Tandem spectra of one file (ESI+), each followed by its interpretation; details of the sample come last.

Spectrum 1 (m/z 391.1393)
strong (>30%): 391.139 [C20H23O8+ (precursor)] 373.168 285.112 [C17H17O4+] 345.172 271.134 [C17H19O3+] 253.123 [C17H17O2+] 197.096 299.129 [C18H19O4+ (C2H4O4 lost)] 313.144 [C19H21O4+ (CH2O4 lost)] 225.127 [C16H17O+] 95.050 [C6H7O+] 239.108 [C16H15O2+] 257.117 107.086 [C8H11+] 267.141 149.023 [C8H5O3+] 135.081 [C9H11O+] 201.090 285.148 [C18H21O3+] 355.154 93.070 [C7H9+] 327.159
ID: C20H23O8+; most likely C20H22O8 as [M+H]+. No structure assigned. (p = 0.83). Retention time: 380 s.

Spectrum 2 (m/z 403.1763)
strong (>30%): 385.164 357.169 107.086 [C8H11+] 119.086 [C9H11+] 343.156 [C20H23O5+ (C2H4O2 lost)] 234.149 81.071 [C6H9+] 173.097 [C12H13O+] 283.133 [C18H19O3+] 297.149 [C19H21O3+] 147.081 [C10H11O+] 109.066 [C7H9O+] 121.066 [C8H9O+] 123.081 97.066 [C6H9O+] 241.123 [C16H17O2+] 135.081 [C9H11O+] 95.086 [C7H11+] 311.128 [C19H19O4+ (C3H8O3 lost)] 93.071 [C7H9+] 231.102 [C14H15O3+] 197.133 [C15H17+]
ID: Ion formula probably C22H27O7+. (p = 0.89). Retention time: 381 s.

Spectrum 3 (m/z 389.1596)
strong (>30%): 389.164 [C21H25O7+ (precursor)] 343.153 329.138 [C19H21O5+ (C2H4O2 lost)] 297.148 311.127 371.151 [C21H23O6+ (H2O lost)] 269.117
medium (5-30%): 123.081 237.127 107.086 [C8H11+] 121.065 [C8H9O+] 241.122 199.112 [C14H15O+] 283.132 157.101 [C12H13+] 255.138 197.096 [C14H13O+] 111.044 [C6H7O2+] 93.070 [C7H9+] 109.065 [C7H9O+] 301.143 [C18H21O4+ (C3H4O3 lost)] 119.086 [C9H11+]
ID: C21H25O7+; most likely C21H24O7 as [M+H]+. No structure assigned. (p = 0.84). Retention time: 383 s.

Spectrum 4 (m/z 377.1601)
strong (>30%): 377.162 [C20H25O7+ (precursor)] 359.148 331.154 271.133 [C17H19O3+] 313.144 [C19H21O4+ (CH2O2 + H2O lost)] 299.128 [C18H19O4+ (C2H6O3 lost)] 211.112 [C15H15O+] 317.140 [C18H21O5+ (C2H4O2 lost)] 253.123 [C17H17O2+] 257.117 229.124 [C15H17O2+] 183.116 [C14H15+] 225.127 [C16H17O+] 145.101 [C11H13+] 359.234 157.101 [C12H13+] 95.050 [C6H7O+] 359.187 271.097 [C16H15O4+] 345.139 107.086 [C8H11+] 243.138 [C16H19O2+]
ID: C20H25O7+; most likely C20H24O7 as [M+H]+. No structure assigned. (p = 0.83). Retention time: 385 s.

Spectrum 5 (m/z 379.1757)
strong (>30%): 361.248
medium (5-30%): 291.133 301.144 [C18H21O4+ (C2H6O3 lost)] 227.107 [C15H15O2+] 361.172 315.159 [C19H23O4+ (CH2O2 + H2O lost)] 255.138 [C17H19O2+] 241.122 98.097 95.050 [C6H7O+] 199.112 [C14H15O+] 157.101 [C12H13+] 171.117 [C13H15+] 133.101 319.119 [C17H19O6+ (C3H8O lost)] 362.252 213.091 [C14H13O2+] 245.117 283.133 [C18H19O3+ (C2H8O4 lost)] 301.109 [C17H17O5+ (C3H10O2 lost)] 173.097 [C12H13O+] 119.086 [C9H11+]
ID: C20H27O7+; most likely C20H26O7 as [M+H]+. No structure assigned. (p = 0.95). Retention time: 387 s.

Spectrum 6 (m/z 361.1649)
strong (>30%): 361.166 [C20H25O6+ (precursor)] 315.159 [C19H23O4+ (CH2O2 lost)] 255.138 [C17H19O2+] 95.086 [C7H11+] 343.156 [C20H23O5+ (H2O lost)] 172.134 301.144 [C18H21O4+ (C2H4O2 lost)] 297.149 [C19H21O3+ (CH2O2 + H2O lost)] 81.071 [C6H9+] 269.154 [C18H21O2+ (C2H4O4 lost)] 105.070 [C8H9+] 255.101
medium (5-30%): 241.122 [C16H17O2+] 283.133 [C18H19O3+ (C2H6O3 lost)] 123.081 93.070 [C7H9+] 213.128 [C15H17O+] 107.086 [C8H11+] 157.101 [C12H13+] 119.086 [C9H11+] 227.107 [C15H15O2+] 173.096 [C12H13O+]
ID: C20H25O6+; most likely C20H24O6 as [M+H]+. No structure assigned. (p = 0.83). Retention time: 387 s.

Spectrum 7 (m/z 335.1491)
strong (>30%): 335.149 [C18H23O6+ (precursor)] 317.139 [C18H21O5+ (H2O lost)] 229.122 271.133 [C17H19O3+ (CH2O2 + H2O lost)] 289.144 [C17H21O4+ (CH2O2 lost)] 275.128 [C16H19O4+ (C2H4O2 lost)] 215.107 [C14H15O2+] 303.897 257.117 243.138 [C16H19O2+ (C2H4O4 lost)] 173.096 [C12H13O+] 187.112 [C13H15O+] 171.117 [C13H15+] 157.101 [C12H13+] 187.076 [C12H11O2+] 201.127 [C14H17O+] 201.091 [C13H13O2+]
medium (5-30%): 317.175 229.085 211.112 [C15H15O+] 275.092 [C15H15O5+ (C3H8O lost)] 109.065 [C7H9O+]
ID: C18H23O6+; most likely C18H22O6 as [M+H]+. No structure assigned. (p = 0.76). Retention time: 388 s.

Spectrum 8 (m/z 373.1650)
strong (>30%): 373.167 [C21H25O6+ (precursor)] 327.158 119.086 [C9H11+] 109.065 [C7H9O+] 313.145 [C19H21O4+ (C2H4O2 lost)] 217.086 [C13H13O3+] 95.086 [C7H11+] 189.091 [C12H13O2+] 107.086 [C8H11+] 99.044 [C5H7O2+] 131.086 [C10H11+] 355.154 [C21H23O5+ (H2O lost)] 133.101 93.071 [C7H9+] 135.080 [C9H11O+] 241.122 145.101 [C11H13+] 253.122 [C17H17O2+] 125.060 [C7H9O2+] 81.071 [C6H9+] 109.101 [C8H13+] 191.106
ID: Ion formula C21H25O6+; adduct and structure open. (p = 1.00). Retention time: 388 s.

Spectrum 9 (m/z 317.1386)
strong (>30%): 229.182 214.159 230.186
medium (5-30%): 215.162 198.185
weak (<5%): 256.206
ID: Ion formula C18H21O5+; adduct and structure open. A better scan would help confirm this. Retention time: 389 s.

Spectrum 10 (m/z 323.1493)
strong (>30%): 323.151 [C17H23O6+ (precursor)] 217.122 [C14H17O2+] 245.117 305.139 [C17H21O5+ (H2O lost)] 259.134 [C16H19O3+ (CH2O2 + H2O lost)] 203.106 173.096 [C12H13O+] 189.091 [C12H13O2+] 119.086 [C9H11+] 277.144 [C16H21O4+ (CH2O2 lost)] 161.096 [C11H13O+] 175.112 [C12H15O+] 217.087 [C13H13O3+] 231.101 83.050 [C5H7O+] 263.126 145.101 [C11H13+] 133.101 135.081 [C9H11O+] 159.117 [C12H15+] 59.050 [C3H7O+] 171.117 [C13H15+]
ID: C17H23O6+; most likely C17H22O6 as [M+H]+. No structure assigned. (p = 0.87). Retention time: 392 s.

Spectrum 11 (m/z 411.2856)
strong (>30%): 411.285 [C22H39N2O5+ (precursor)] 393.275 [C22H37N2O4+ (H2O lost)]
medium (5-30%): 375.265 [C22H35N2O3+ (2 H2O lost)] 394.277
weak (<5%): 98.097 [C6H12N+] 115.039 [C5H7O3+] 244.206 [C17H26N+] 201.112 [C10H17O4+] 231.102 393.158 93.071 [C7H9+] 213.091 [C14H13O2+] 273.113 173.096 [C12H13O+] 262.216 245.118 109.065 [C7H9O+] 201.091 [C13H13O2+] 107.086 [C8H11+] 315.123 333.133 215.107 [C14H15O2+]
ID: Ion formula probably C22H39N2O5+. (p = 0.75). Retention time: 395 s.

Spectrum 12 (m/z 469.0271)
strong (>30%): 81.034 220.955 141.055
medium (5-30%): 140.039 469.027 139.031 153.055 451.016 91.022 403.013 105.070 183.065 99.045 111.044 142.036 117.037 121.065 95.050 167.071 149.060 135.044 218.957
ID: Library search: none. No formula scored well. By mass alone: 153.055 C8H9O3+, 121.065 C8H9O+, 111.044 C6H7O2+, 105.070 C8H9+, 99.045 C5H7O2+, 95.050 C6H7O+, 81.034 C5H5O+. Retention time: 398 s.

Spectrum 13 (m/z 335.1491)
strong (>30%): 335.150 [C18H23O6+ (precursor)] 229.122 317.139 [C18H21O5+ (H2O lost)] 289.143 [C17H21O4+ (CH2O2 lost)] 215.107 [C14H15O2+] 243.137 271.133 257.118 [C16H17O3+ (C2H6O3 lost)] 187.112 [C13H15O+] 173.096 [C12H13O+] 275.129 [C16H19O4+ (C2H4O2 lost)] 171.117 [C13H15+] 317.175 157.101 [C12H13+] 145.101 [C11H13+] 201.127 [C14H17O+]
medium (5-30%): 247.132 201.091 [C13H13O2+] 119.086 [C9H11+] 159.117 [C12H15+] 159.081 [C11H11O+] 303.128
ID: Ion formula C18H23O6+; adduct and structure open. (p = 1.00). Retention time: 398 s.

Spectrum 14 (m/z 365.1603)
strong (>30%): 347.149 259.133 [C16H19O3+] 319.154 301.144 [C18H21O4+ (CH2O2 + H2O lost)] 287.128 [C17H19O4+ (C2H6O3 lost)] 199.112 [C14H15O+] 333.137 241.122 [C16H17O2+] 157.101 171.117 [C13H15+] 305.140 [C17H21O5+ (C2H4O2 lost)] 227.106 201.091 [C13H13O2+] 189.091 [C12H13O2+] 329.138 [C19H21O5+ (2 H2O lost)] 245.117 269.118 [C17H17O3+ (C2H8O4 lost)] 217.122 [C14H17O2+] 213.091 [C14H13O2+] 109.065 [C7H9O+] 173.096 [C12H13O+] 95.050 [C6H7O+]
ID: C19H25O7+; most likely C19H24O7 as [M+H]+. No structure assigned. (p = 0.85). Retention time: 399 s.

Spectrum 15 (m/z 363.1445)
strong (>30%): 363.145 [C19H23O7+ (precursor)] 345.171 257.118 [C16H17O3+] 285.114 [C17H17O4+ (C2H6O3 lost)] 157.102 [C12H13+] 215.106 317.142 229.122 [C15H17O2+] 331.122 145.101 [C11H13+] 317.176 303.125 271.134 [C17H19O3+ (C2H4O4 lost)] 243.137 257.153 299.166 183.117 [C14H15+] 243.101 285.150 [C18H21O3+ (CH2O4 lost)] 171.117 [C13H15+] 119.086 [C9H11+] 225.091 [C15H13O2+]
ID: C19H23O7+; most likely C19H22O7 as [M+H]+. No structure assigned. (p = 0.85). Retention time: 399 s.
Candidates for C19H22O7 [M+H]+, with the chance of each: Nagilactone C, CC(C)c1oc(=O)cc2c1C(O)C1OC(=O)C3(C)C(O)C4OC4C2(C)C13: 7%; CC1C(=O)OC2CC34C5OC(=O)C3(OC3OC(=O)C(C)C34C(C)C5C)C21: 4%; other: 89%

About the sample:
Source given for the study: environmental samples
Extract: PPL solid-phase extraction
Method: laboratory 12
Material: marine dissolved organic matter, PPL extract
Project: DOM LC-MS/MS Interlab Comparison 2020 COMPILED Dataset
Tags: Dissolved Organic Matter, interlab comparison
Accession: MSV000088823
